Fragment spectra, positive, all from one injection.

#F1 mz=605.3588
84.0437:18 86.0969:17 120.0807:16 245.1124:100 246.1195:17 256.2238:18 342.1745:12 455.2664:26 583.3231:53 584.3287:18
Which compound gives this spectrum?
Fragments with one fitting formula: 120.0807 C8H10N+, 86.0969 C5H12N+, 84.0437 C4H6NO+. RT 3.5 min.

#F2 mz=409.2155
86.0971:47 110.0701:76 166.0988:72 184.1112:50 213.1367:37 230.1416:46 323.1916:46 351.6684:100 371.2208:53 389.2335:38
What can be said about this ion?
Fragments with one fitting formula: 86.0971 C5H12N+. RT 2.1 min.

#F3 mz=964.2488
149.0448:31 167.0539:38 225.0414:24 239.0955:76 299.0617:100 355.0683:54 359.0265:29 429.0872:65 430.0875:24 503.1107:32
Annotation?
Reads as siloxane background ion. RT 7.7 min.

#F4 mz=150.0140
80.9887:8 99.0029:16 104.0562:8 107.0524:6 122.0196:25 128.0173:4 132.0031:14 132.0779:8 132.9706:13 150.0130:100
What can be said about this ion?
Neutral losses: H2O to 132.0031, CO to 122.0196. RT 1.9 min.

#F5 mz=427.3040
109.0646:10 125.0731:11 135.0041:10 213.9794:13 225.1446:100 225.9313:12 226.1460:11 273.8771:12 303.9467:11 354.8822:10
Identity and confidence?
Tentative composition C22H44NaO6+. A better scan would help confirm this. RT 3.8 min.
Assigned peaks: 225.1446: C11H22NaO3+; 109.0646: C7H9O+

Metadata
Organism listed for the study: Homo sapiens
Instrument: maXis
Material: culture supernatant
Setting: anaerobic
Strain: Fusobacterium nucleatum CTI-01
Medium: tryptic soy broth
Method: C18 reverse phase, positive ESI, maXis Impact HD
Extract: SPE, 100% methanol elution
Study: HMP cultures full set
